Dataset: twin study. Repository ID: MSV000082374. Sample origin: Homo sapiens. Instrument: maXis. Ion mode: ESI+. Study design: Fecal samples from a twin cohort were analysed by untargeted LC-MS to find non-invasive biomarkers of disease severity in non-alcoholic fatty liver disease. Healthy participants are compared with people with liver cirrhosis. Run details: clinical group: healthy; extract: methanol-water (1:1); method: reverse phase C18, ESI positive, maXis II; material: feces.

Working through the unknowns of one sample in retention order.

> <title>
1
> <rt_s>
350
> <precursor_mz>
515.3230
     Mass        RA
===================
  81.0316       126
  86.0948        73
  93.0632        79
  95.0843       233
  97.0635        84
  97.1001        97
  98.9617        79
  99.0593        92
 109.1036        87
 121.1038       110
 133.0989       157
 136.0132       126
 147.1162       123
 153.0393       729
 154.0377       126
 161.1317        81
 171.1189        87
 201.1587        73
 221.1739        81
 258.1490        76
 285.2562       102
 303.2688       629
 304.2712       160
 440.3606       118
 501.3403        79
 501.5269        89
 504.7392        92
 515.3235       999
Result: By mass alone: 161.1317 C12H17+, 147.1162 C11H15+, 97.1001 C7H13+. Formula: undetermined. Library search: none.

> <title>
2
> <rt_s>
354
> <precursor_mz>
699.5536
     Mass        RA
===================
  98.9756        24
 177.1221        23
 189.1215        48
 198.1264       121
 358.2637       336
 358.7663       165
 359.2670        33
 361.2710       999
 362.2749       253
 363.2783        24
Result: Best ion formula, uncertain: C42H76NaO6+. Confidence 0.58.

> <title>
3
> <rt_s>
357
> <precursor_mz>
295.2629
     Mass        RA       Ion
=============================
  87.0431        86 C4H7O2+
  95.0460        50
  97.1042        19
 113.0589       706 C6H9O2+
 114.0631        27
 119.0815        16
 121.0924        18
 133.0964        18
 147.1131        17
 179.1813        16
 247.2398        29 C18H31+ loss of CH4O2
 259.2431        21
 275.2470        19
 277.2129        21
 291.0250        16
 295.2632       999 precursor
Result: Best ion formula, uncertain: C19H35O2+. A better scan would help confirm this. Confidence 0.73.
Ranked candidates for C19H34O2 [M+H]+: butan-2-yl (2E,4E)-3,7,11-trimethyldodeca-2,4-dienoate, CCC(C)OC(=O)C=C(C)C=CCC(C)CCCC(C)C 0.08; 2-methylpropyl (2E,4E)-3,7,11-trimethyldodeca-2,4-dienoate, CC(C=CCC(C)CCCC(C)C)=CC(=O)OCC(C)C 0.07; propan-2-yl 3,7,10,11-tetramethyldodeca-2,4-dienoate, CC(C=CCC(C)CCC(C)C(C)C)=CC(=O)OC(C)C 0.04; propan-2-yl 3,7,12-trimethyltrideca-2,4-dienoate, CC(C=CCC(C)CCCCC(C)C)=CC(=O)OC(C)C 0.03; [(2E)-3,7-dimethylocta-2,6-dienyl] nonanoate, CCCCCCCCC(=O)OCC=C(C)CCC=C(C)C 0.03; none of these 0.75

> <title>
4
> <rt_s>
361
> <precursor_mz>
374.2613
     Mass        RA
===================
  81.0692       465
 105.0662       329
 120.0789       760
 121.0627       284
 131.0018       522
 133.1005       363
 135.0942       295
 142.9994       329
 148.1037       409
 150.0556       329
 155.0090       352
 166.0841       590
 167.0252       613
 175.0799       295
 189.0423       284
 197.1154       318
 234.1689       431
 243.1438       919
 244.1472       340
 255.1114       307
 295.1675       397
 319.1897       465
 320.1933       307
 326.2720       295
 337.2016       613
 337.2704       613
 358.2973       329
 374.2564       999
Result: By mass alone: 133.1005 C10H13+, 81.0692 C6H9+. Formula: undetermined. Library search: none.

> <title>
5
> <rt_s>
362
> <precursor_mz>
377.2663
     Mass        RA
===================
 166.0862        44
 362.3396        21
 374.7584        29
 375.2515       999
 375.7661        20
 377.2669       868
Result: Ion formula C21H38NaO4+; adduct and structure open. Another ion of the same compound would help confirm this.

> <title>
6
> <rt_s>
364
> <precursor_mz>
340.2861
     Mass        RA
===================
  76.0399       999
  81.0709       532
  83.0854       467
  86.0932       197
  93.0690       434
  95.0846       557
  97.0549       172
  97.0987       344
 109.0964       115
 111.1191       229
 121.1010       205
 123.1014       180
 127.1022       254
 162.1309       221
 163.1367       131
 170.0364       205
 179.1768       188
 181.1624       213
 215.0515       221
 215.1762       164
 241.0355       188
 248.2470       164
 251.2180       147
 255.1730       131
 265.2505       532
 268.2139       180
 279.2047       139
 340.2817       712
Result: Ion C20H38NO3+, likely [M+H]+ of C20H37NO3; structure open.

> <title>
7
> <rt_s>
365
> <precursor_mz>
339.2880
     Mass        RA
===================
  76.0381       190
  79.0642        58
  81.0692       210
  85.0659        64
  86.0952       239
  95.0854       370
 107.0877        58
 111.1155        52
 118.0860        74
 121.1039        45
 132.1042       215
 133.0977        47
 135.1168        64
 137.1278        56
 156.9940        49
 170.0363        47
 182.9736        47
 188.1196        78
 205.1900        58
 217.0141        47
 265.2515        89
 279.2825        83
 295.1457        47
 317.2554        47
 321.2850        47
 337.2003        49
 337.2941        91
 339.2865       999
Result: By mass alone: 135.1168 C10H15+, 118.0860 C5H12NO2+, 111.1155 C8H15+, 95.0854 C7H11+, 86.0952 C5H12N+, 81.0692 C6H9+, 76.0381 C2H6NO2+. Formula: undetermined. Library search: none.

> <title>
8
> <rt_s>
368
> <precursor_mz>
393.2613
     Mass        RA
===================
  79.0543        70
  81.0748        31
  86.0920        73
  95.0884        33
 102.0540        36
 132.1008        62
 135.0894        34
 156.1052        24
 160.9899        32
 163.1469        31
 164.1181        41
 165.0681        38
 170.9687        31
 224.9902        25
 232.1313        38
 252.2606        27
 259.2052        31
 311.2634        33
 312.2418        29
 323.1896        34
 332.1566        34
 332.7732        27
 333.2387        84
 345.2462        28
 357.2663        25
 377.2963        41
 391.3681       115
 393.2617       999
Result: Losses from the precursor: C2H4O2 to 333.2387. By mass alone: 163.1469 C12H19+, 102.0540 C4H8NO2+, 79.0543 C6H7+. Formula: undetermined. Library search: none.

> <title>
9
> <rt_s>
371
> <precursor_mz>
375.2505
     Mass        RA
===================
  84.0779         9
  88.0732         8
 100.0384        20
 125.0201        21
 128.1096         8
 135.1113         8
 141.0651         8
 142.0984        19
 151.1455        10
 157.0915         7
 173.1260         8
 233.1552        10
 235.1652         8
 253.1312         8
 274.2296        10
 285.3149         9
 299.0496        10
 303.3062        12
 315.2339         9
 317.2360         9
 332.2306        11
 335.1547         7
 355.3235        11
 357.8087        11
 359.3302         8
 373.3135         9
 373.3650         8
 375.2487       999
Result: By mass alone: 135.1113 C5H15N2O2+, 100.0384 C4H6NO2+. Formula: undetermined. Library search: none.

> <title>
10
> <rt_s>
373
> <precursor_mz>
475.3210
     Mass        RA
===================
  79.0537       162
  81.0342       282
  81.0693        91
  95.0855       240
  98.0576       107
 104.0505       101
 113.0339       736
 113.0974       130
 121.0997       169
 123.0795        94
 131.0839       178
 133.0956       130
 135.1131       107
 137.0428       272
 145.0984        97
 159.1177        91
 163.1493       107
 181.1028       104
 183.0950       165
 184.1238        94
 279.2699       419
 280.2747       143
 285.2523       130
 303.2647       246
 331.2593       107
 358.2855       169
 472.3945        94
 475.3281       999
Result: By mass alone: 133.0956 C5H13N2O2+, 95.0855 C7H11+, 81.0693 C6H9+, 81.0342 C5H5O+, 79.0537 C6H7+. Formula: undetermined. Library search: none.

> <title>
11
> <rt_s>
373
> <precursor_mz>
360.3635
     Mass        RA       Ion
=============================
  81.0681         8
  82.0700         5
  91.0538       104   C7H7+
 109.1021         8
 135.1180         7
 139.0753         5
 220.2037         6 C15H26N+
 223.1353         5
 268.3004        73 C18H38N+ loss of C7H8
 269.2839         7
 269.3068        11
 285.2462         9
 305.2822         5
 358.2835        15
 360.3633       999 precursor
Result: Tentatively Cetalkonium, CCCCCCCCCCCCCCCC[N+](C)(C)Cc1ccccc1 or a related isomer (C25H46N, [M]+). Likely class: Benzene and substituted derivatives. A better scan would help confirm this. Confidence 0.58.
Ranked candidates for C25H46N [M]+: Cetalkonium, CCCCCCCCCCCCCCCC[N+](C)(C)Cc1ccccc1 0.58; benzyl-(2-ethyltetradecyl)-dimethylazanium, CCCCCCCCCCCCC(CC)C[N+](C)(C)Cc1ccccc1 0.03; benzyl-dimethyl-(2-methylpentadecyl)azanium, CCCCCCCCCCCCCC(C)C[N+](C)(C)Cc1ccccc1 0.03; benzyl(trihexyl)azanium, CCCCCC[N+](CCCCCC)(CCCCCC)Cc1ccccc1 0.03; benzyl-ethyl-methyl-pentadecylazanium, CCCCCCCCCCCCCCC[N+](C)(CC)Cc1ccccc1 0.03; none of these 0.30

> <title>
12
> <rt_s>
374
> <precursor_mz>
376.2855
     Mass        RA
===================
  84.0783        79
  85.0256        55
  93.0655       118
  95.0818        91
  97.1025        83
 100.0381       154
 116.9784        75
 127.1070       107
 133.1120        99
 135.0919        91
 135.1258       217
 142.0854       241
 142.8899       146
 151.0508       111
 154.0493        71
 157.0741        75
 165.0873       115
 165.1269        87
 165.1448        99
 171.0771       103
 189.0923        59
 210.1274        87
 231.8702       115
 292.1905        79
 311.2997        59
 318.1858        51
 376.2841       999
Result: Best ion formula, uncertain: C23H38NO3+.

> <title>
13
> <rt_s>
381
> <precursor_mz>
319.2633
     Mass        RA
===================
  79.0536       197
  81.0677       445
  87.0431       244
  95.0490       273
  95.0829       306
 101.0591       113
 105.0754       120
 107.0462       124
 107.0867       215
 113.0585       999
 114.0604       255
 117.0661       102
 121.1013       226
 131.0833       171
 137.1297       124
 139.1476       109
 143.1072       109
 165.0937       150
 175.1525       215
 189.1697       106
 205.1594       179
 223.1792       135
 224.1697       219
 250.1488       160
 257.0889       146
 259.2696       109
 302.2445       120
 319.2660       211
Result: Ion formula C21H35O2+; adduct and structure open. Much of the strong signal is not assigned to this ion.

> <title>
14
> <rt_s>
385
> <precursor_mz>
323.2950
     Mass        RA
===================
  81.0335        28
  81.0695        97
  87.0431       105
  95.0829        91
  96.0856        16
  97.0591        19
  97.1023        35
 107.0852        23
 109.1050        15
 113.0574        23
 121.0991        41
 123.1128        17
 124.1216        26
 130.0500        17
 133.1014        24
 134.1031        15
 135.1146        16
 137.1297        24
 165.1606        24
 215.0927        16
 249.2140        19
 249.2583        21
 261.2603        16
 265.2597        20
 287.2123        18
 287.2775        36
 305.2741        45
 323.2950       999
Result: Ion formula C21H39O2+; adduct and structure open.

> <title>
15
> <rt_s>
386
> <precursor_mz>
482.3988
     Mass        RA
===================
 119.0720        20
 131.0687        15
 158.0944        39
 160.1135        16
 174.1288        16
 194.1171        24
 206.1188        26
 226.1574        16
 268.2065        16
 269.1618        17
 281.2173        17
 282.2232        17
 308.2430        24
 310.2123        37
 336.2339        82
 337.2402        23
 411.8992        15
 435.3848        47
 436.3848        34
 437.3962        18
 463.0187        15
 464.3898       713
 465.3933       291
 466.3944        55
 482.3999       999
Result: Ranked ion formulas (unconfirmed): C32H52NO2+ 0.93. Top candidate: [M+H]+ of C32H51NO2. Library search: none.

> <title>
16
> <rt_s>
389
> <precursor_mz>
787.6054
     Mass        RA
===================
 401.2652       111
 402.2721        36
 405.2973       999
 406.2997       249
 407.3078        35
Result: Ion C46H84NaO8+, likely [2M+Na]+ of C23H42O4; structure open. Likely class: Fatty Acyls. Another ion of the same compound would help confirm this. Confidence 0.87.

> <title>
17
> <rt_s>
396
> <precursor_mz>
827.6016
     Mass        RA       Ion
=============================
  81.0300        23
  95.0857        38
 120.0821        25
 121.0996        22
 154.9458        21
 170.0587        21
 205.9683        23
 212.1477        21
 219.1334        23
 267.9815        23
 303.2694        43 C18H39OS+
 329.1953        21
 341.2181        21
 394.3493        22
 399.3262        32
 400.7883        21
 403.1957        21
 403.2797       321
 404.2818        76
 409.2588        28
 445.2633        21
 446.1703        25
 447.2202        23
 447.3089       999
 447.3805        35
 448.3127       272
 449.3126        78
 505.9849        22
Result: Best ion formula, uncertain: C46H87N2O6S2+. Another ion of the same compound would help confirm this. Confidence 0.56.

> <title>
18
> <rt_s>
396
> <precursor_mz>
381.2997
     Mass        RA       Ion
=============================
  79.0510       281
  81.0321       262  C5H5O+
  81.0686       891   C6H9+
  85.0274       167 C4H5O2+
  87.0415       401
  91.0533       270   C7H7+
  93.0679       201
  95.0465       234
  95.0842       213  C7H11+
 107.0852       291  C8H11+
 109.0988       184
 119.0828       444
 121.0600       194
 121.1002       570  C9H13+
 135.1154       325 C10H15+
 145.1004       243 C11H13+
 147.1168       268 C11H15+
 159.1148       245
 163.1490       180
 173.1344       289
 181.1222       218 C11H17O2+
 187.1459       171
 247.2409       247 C18H31+
 285.2580       716 C21H33+ loss of C2H8O4
 303.2686       896 C21H35O+ loss of C2H6O3
 304.2712       281
 321.2804       999
 322.2823       319
Result: Best ion formula, uncertain: C23H41O4+. Confidence 0.59.
Ranked candidates for C23H40O4 [M+H]+: Persin, CCCCCC=CCC=CCCCCCCCC(=O)CC(O)COC(C)=O 0.16; none of these 0.84

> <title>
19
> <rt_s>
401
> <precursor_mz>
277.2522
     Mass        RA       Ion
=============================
  81.0325       130  C5H5O+
  91.0535       100   C7H7+
  95.0498       621  C6H7O+
 108.0845        63
 165.0272       120
 210.1244        70
 215.1021        77
 217.2025       190
 260.2419        70
 277.2498       999 precursor
Result: Best ion formula, uncertain: C19H33O+. Confidence 0.83.
Ranked candidates for C19H32O [M+H]+: 2-[(E)-pentadec-1-enyl]furan, CCCCCCCCCCCCCC=Cc1ccco1 0.11; 1-decoxy-4-propan-2-ylbenzene, CCCCCCCCCCOc1ccc(C(C)C)cc1 0.07; none of these 0.82
